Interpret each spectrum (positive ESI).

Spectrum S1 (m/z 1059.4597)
strong (>30%): 1059.4600 [C48H76NaO24+ (precursor)]
weak (<5%): 697.3087 671.2892 627.2726 [C23H47O19+] 601.2596 455.1974 217.1102 173.0832 156.0756 155.0721 111.0453 [C6H7O2+]
Call: Best ion formula, uncertain: C48H76NaO24+. Another ion of the same compound would help confirm this. (p = 0.75). Retention 5.9 min.

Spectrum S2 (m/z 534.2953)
strong (>30%): 147.1015 [C7H15O3+] 103.0757 [C5H11O2+]
medium (5-30%): 281.1054 [C11H21O6S+] 255.0896 [C9H19O6S+] 237.0791 [C9H17O5S+] 155.0701 114.0916 104.0790
weak (<5%): 238.0799 225.0430 195.0503 173.0809 [C8H13O4+] 147.0472 [C6H11O2S+] 135.0472 [C5H11O2S+] 111.0444 95.0163 89.0601
Call: Best ion formula, uncertain: C22H48NO11S+. (p = 0.75). Retention 6.1 min.

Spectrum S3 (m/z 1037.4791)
strong (>30%): 155.0700
medium (5-30%): 433.2063 [C20H33O10+] 389.1799 [C18H29O9+] 217.1068 [C10H17O5+] 173.0806 [C8H13O4+] 156.0734 129.0546 [C6H9O3+] 111.0442 [C6H7O2+] 83.0496 [C5H7O+]
weak (<5%): 1037.4775 [C48H77O24+ (precursor)] 199.0962 127.0753 [C7H11O2+]
Call: Best ion formula, uncertain: C48H77O24+. (p = 0.85). Retention 5.9 min.

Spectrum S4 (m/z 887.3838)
strong (>30%): 887.3870 [C40H64NaO20+ (precursor)]
medium (5-30%): 397.2117 155.0701 103.0756 [C5H11O2+] 89.0602 [C4H9O2+]
weak (<5%): 517.3309 [C32H46NaO4+] 433.2065 398.2151 259.1115 219.0762 217.1069 177.1149 173.0806 [C8H13O4+] 156.0758 149.0708 147.1015 [C7H15O3+] 133.0859 [C6H13O3+] 129.0565 123.0820 [C8H11O+] 111.0456 [C6H7O2+] 104.0802 83.0504 [C5H7O+]
Call: Ion C40H64NaO20+, likely [M+Na]+ of C40H64O20; structure open. Another ion of the same compound would help confirm this. (p = 0.79). Retention 6.0 min.

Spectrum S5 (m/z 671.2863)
strong (>30%): 671.2864 [C30H48NaO15+ (precursor)]
medium (5-30%): 155.0701
weak (<5%): 661.8066 493.2163 433.2051 389.1786 [C16H30NaO9+] 316.1517 261.1326 217.1068 208.1015 173.0807 [C8H13O4+] 156.0735 129.0546 [C6H9O3+] 127.0752 [C7H11O2+] 111.0443 [C6H7O2+] 103.0756 [C5H11O2+] 101.0599 [C5H9O2+] 89.0602 [C4H9O2+] 83.0497 [C5H7O+]
Call: Ion C30H48NaO15+, likely [M+Na]+ of C30H48O15; structure open. Another ion of the same compound would help confirm this. (p = 0.77). Retention 6.2 min.

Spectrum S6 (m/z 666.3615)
strong (>30%): 649.3054 217.1068 [C10H17O5+] 155.0701 103.0756 [C5H11O2+]
medium (5-30%): 650.3088 237.0789 173.0807 [C8H13O4+] 156.0735 147.1014 [C7H15O3+] 147.0470 129.0546 [C6H9O3+] 111.0442 [C6H7O2+] 89.0601 [C4H9O2+] 83.0496 [C5H7O+]
weak (<5%): 605.2794 433.2062 389.1799 255.0892 225.0424 218.1103 195.0501 [C6H11O7+] 191.0732
Call: Best ion formula, uncertain: C27H56NO17+. (p = 0.55). Retention 6.0 min.

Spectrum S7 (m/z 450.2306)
strong (>30%): 433.2063 [C20H33O10+ loss of NH3] 155.0701
medium (5-30%): 434.2098 389.1799 [C18H29O9+ loss of C2H7NO] 217.1067 [C10H17O5+] 173.0807 [C8H13O4+] 156.0734 111.0442 [C6H7O2+]
weak (<5%): 435.2118 129.0546 [C6H9O3+] 127.0755 103.0756 83.0496 [C5H7O+]
Call: [M+NH4]+ of C20H32O10, probably 1,4,7,14,17,20-hexaoxacyclohexacosane-8,13,21,26-tetrone, O=C1CCCCC(=O)OCCOCCOC(=O)CCCCC(=O)OCCOCCO1. Class: Carboxylic acids and derivatives. (p = 0.74). Retention 5.9 min.
Chance of each structure for C20H32O10 [M+NH4]+: 1,4,7,14,17,20-hexaoxacyclohexacosane-8,13,21,26-tetrone, O=C1CCCCC(=O)OCCOCCOC(=O)CCCCC(=O)OCCOCCO1 (74%); none of these (26%)

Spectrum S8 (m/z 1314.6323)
strong (>30%): 155.0700
medium (5-30%): 1297.6038 [C60H97O30+ loss of NH3] 433.2061 [C20H33O10+] 389.1799 [C18H29O9+] 217.1067 [C10H17O5+] 173.0806 [C8H13O4+] 156.0733 111.0442 [C6H7O2+] 83.0496 [C5H7O+]
weak (<5%): 1298.6064 649.3057 199.0962 129.0546 127.0753 [C7H11O2+]
Call: Ion C60H100NO30+, likely [2M+NH4]+ of C30H48O15; structure open. Class: Carboxylic acids and derivatives. Another ion of the same compound would help confirm this. (p = 0.88). Retention 6.2 min.

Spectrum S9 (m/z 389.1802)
strong (>30%): 389.1800 [C18H29O9+ (precursor)] 173.0807 [C8H13O4+] 155.0701 149.0233 [C8H5O3+]
medium (5-30%): 345.1535 [C16H25O8+ loss of C2H4O] 217.1068 [C10H17O5+] 167.0337 [C8H7O4+] 156.0736 129.0546 [C6H9O3+] 127.0754 [C7H11O2+] 111.0443 [C6H7O2+] 83.0496 [C5H7O+]
weak (<5%): 261.1330 174.0841 103.0756 101.0601
Call: Tentatively 1,4,7,14,17-pentaoxacyclotricosane-8,13,18,23-tetrone, O=C1CCCCC(=O)OCCOC(=O)CCCCC(=O)OCCOCCO1 (C18H28O9, [M+H]+). (p = 0.65). Retention 5.9 min.
Chance of each structure for C18H28O9 [M+H]+: 1,4,7,14,17-pentaoxacyclotricosane-8,13,18,23-tetrone, O=C1CCCCC(=O)OCCOC(=O)CCCCC(=O)OCCOCCO1 (65%); none of these (35%)

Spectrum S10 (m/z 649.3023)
strong (>30%): 217.1068 [C10H17O5+] 155.0701
medium (5-30%): 649.3057 [C30H49O15+ (precursor)] 173.0807 [C8H13O4+] 156.0733 129.0546 [C6H9O3+] 111.0443 [C6H7O2+] 103.0757 [C5H11O2+] 83.0496 [C5H7O+]
weak (<5%): 605.2804 [C28H45O14+ loss of C2H4O] 433.2061 389.1801 [C18H29O9+] 218.1101 127.0754 [C7H11O2+] 89.0601
Call: Best ion formula, uncertain: C30H49O15+. (p = 0.66). Retention 5.9 min.
Chance of each structure for C30H48O15 [M+H]+: O=C1CCCCC(=O)OCCOCCOC(=O)CCCCC(=O)OCCOCCOC(=O)CCCCC(=O)OCCOCCO1 (in silico) (22%); none of these (78%)

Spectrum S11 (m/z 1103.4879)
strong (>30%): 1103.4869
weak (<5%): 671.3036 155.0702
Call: Best ion formula, uncertain: C52H79O25+. This scan alone may not settle the call. (p = 0.74). Retention 6.0 min.
Chance of each structure for C52H78O25 [M+H]+: COCC1OC(OC2C(COCc3ccccc3)OC(C)C(OC)C2OC)C(OC)C(OC)C1OC1OC(CO)C(OC2OC(CO)C(OC3OC4COC(c5ccccc5)OC4C(O)C3O)C(O)C2O)C(OC)C1OC (11%); none of these (89%)

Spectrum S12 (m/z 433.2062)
strong (>30%): 433.2064 [C20H33O10+ (precursor)] 155.0701
medium (5-30%): 389.1800 [C18H29O9+ loss of C2H4O] 217.1068 [C10H17O5+] 173.0807 [C8H13O4+] 156.0735 111.0443 [C6H7O2+] 83.0497 [C5H7O+]
weak (<5%): 129.0547 [C6H9O3+] 127.0754 [C7H11O2+]
Call: Tentatively 1,4,7,14,17,20-hexaoxacyclohexacosane-8,13,21,26-tetrone, O=C1CCCCC(=O)OCCOCCOC(=O)CCCCC(=O)OCCOCCO1 (C20H32O10, [M+H]+). Class: Carboxylic acids and derivatives. (p = 0.67). Retention 5.9 min.
Chance of each structure for C20H32O10 [M+H]+: 1,4,7,14,17,20-hexaoxacyclohexacosane-8,13,21,26-tetrone, O=C1CCCCC(=O)OCCOCCOC(=O)CCCCC(=O)OCCOCCO1 (67%); none of these (33%)

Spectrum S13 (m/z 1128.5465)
strong (>30%): 155.0701
medium (5-30%): 1082.5081 [C49H80NO25+ loss of C2H6O] 1081.5050 [C50H81O25+ loss of CH5NO] 433.2063 [C20H33O10+] 389.1800 [C18H29O9+] 217.1068 [C10H17O5+] 173.0807 [C8H13O4+] 156.0734 129.0547 [C6H9O3+] 111.0442 [C6H7O2+] 83.0496 [C5H7O+]
weak (<5%): 649.3066 261.1328 218.1102 199.0961 127.0754
Call: Best ion formula, uncertain: C51H86NO26+. (p = 0.67). Retention 5.9 min.

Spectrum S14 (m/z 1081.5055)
strong (>30%): 155.0701
medium (5-30%): 1081.5048 [C50H81O25+ (precursor)] 433.2063 [C20H33O10+] 389.1799 [C18H29O9+] 217.1068 [C10H17O5+] 173.0807 [C8H13O4+] 156.0734 111.0443 [C6H7O2+] 83.0496 [C5H7O+]
weak (<5%): 649.3058 199.0963 129.0546 127.0754 [C7H11O2+]
Call: Best ion formula, uncertain: C50H81O25+. (p = 0.56). Retention 5.9 min.

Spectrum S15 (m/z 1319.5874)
strong (>30%): 1319.5861 [C60H96NaO30+ (precursor)]
medium (5-30%): 155.0701
weak (<5%): 1103.4845 888.3961 887.3862 [C40H64NaO20+] 672.2966 671.2863 670.2853 669.7830 669.2831 668.7867 455.1876 330.0315 218.1095 217.1071 174.0853 173.0806 [C8H13O4+] 157.0748 156.0734 129.0553 [C6H9O3+] 111.0441 [C6H7O2+] 83.0497 [C5H7O+]
Call: Ion C60H96NaO30+, likely [2M+Na]+ of C30H48O15; structure open. Class: Carboxylic acids and derivatives. Another ion of the same compound would help confirm this. (p = 0.85). Retention 6.2 min.

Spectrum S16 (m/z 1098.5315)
strong (>30%): 155.0701
medium (5-30%): 1081.5045 [C50H81O25+ loss of NH3] 433.2064 [C20H33O10+] 389.1800 [C18H29O9+] 217.1068 [C10H17O5+] 173.0807 [C8H13O4+] 156.0734 111.0443 [C6H7O2+] 83.0496 [C5H7O+]
weak (<5%): 1082.5083 [C49H80NO25+ loss of CH4] 199.0962 127.0754
Call: Ion C50H84NO25+, likely [M+NH4]+ of C50H80O25; structure open. (p = 0.75). Retention 5.9 min.

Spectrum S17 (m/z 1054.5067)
strong (>30%): 173.0807 [C8H13O4+] 155.0701
medium (5-30%): 1038.4814 [C47H76NO24+ loss of CH4] 1037.4789 [C48H77O24+ loss of NH3] 433.2064 [C20H33O10+] 389.1799 [C18H29O9+] 217.1068 [C10H17O5+] 156.0735 129.0546 [C6H9O3+] 111.0443 [C6H7O2+] 83.0496 [C5H7O+]
weak (<5%): 649.3051 199.0962 127.0754 [C7H11O2+]
Call: Best ion formula, uncertain: C48H80NO24+. (p = 0.69). Retention 5.9 min.

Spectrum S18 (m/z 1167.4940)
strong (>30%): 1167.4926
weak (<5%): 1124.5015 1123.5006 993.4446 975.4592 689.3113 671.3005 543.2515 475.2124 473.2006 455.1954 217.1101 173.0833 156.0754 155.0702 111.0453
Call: Mass differences fit CO2 to 1123.5006. By mass alone: 111.0453 C6H7O2+. Retention 5.8 min.

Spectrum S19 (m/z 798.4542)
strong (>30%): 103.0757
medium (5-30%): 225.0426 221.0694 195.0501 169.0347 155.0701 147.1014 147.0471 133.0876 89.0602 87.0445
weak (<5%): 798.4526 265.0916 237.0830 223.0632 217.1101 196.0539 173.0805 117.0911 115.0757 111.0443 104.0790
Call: By mass alone: 89.0602 C4H9O2+, 87.0445 C4H7O2+. Retention 5.9 min.

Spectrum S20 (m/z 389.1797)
strong (>30%): 155.0701 149.0233 [C8H5O3+]
medium (5-30%): 389.1801 [C18H29O9+ (precursor)] 217.1068 [C10H17O5+] 173.0807 [C8H13O4+] 167.0337 [C8H7O4+] 156.0734 129.0547 [C6H9O3+] 111.0443 [C6H7O2+] 83.0496 [C5H7O+]
weak (<5%): 345.1538 127.0755 [C7H11O2+] 101.0600
Call: Tentatively 1,4,7,14,17-pentaoxacyclotricosane-8,13,18,23-tetrone, O=C1CCCCC(=O)OCCOC(=O)CCCCC(=O)OCCOCCO1 (C18H28O9, [M+H]+). (p = 0.65). Retention 6.3 min.
Chance of each structure for C18H28O9 [M+H]+: 1,4,7,14,17-pentaoxacyclotricosane-8,13,18,23-tetrone, O=C1CCCCC(=O)OCCOC(=O)CCCCC(=O)OCCOCCO1 (65%); none of these (35%)

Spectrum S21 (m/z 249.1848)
strong (>30%): 249.1845 [C16H25O2+ (precursor)] 193.1221 [C12H17O2+ from *c1cc(C(C)=O)cc(C(C)(C)C)c1O]
medium (5-30%): 194.1255 137.0596 [C8H9O2+]
Call: [M+H]+ of C16H24O2, probably 3',5'-Bis(tert-butyl)-4'-hydroxyacetophenone, CC(=O)c1cc(C(C)(C)C)c(O)c(C(C)(C)C)c1. (p = 0.86). Retention 6.2 min.
Chance of each structure for C16H24O2 [M+H]+: 3',5'-Bis(tert-butyl)-4'-hydroxyacetophenone, CC(=O)c1cc(C(C)(C)C)c(O)c(C(C)(C)C)c1 (86%); 1-(3,5-dibutyl-4-hydroxyphenyl)ethanone, CCCCc1cc(C(C)=O)cc(CCCC)c1O (4%); none of these (10%)

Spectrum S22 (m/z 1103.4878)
strong (>30%): 1103.4868 [C52H79O25+ (precursor)]
weak (<5%): 671.3038 217.1069 [C10H17O5+] 173.0808 [C8H13O4+] 156.0756 155.0701 111.0456 [C6H7O2+]
Call: Best ion formula, uncertain: C52H79O25+. This scan alone may not settle the call. (p = 0.74). Retention 6.1 min.
Chance of each structure for C52H78O25 [M+H]+: COCC1OC(OC2C(COCc3ccccc3)OC(C)C(OC)C2OC)C(OC)C(OC)C1OC1OC(CO)C(OC2OC(CO)C(OC3OC4COC(c5ccccc5)OC4C(O)C3O)C(O)C2O)C(OC)C1OC (11%); none of these (89%)

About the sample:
Source: Homo sapiens
Mass spectrometer: Q Exactive
Study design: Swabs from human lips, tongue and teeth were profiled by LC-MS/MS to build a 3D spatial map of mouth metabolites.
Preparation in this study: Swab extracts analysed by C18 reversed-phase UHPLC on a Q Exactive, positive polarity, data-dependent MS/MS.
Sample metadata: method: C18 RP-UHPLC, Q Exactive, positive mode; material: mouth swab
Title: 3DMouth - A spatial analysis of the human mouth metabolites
Keywords: Human, Swab, Mouth, Teeth
Repository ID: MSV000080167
